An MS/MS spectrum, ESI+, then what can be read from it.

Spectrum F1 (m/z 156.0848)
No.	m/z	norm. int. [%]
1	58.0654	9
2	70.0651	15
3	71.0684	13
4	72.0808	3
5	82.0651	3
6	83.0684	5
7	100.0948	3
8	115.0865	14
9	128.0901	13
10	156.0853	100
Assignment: [M+H]+ of C7H10N2O2; probably Cyclo-prolylglycine, O=C1NCC(=O)N2CCCC12 or a near isomer. What was isolated is the M+1 isotope of that ion. It comes off at 23 s.

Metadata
Source given for the study: community of bacterial strains
MS platform: Q Exactive Plus
Study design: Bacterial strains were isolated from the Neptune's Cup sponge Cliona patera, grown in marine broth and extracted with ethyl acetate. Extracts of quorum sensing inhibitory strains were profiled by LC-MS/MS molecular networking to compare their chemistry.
Extract: ethyl acetate
Material: bacterial culture ethyl acetate extract
Method: Q Exactive Plus, C18, positive mode
Medium: marine broth
Setting: sponge inner cup
Project: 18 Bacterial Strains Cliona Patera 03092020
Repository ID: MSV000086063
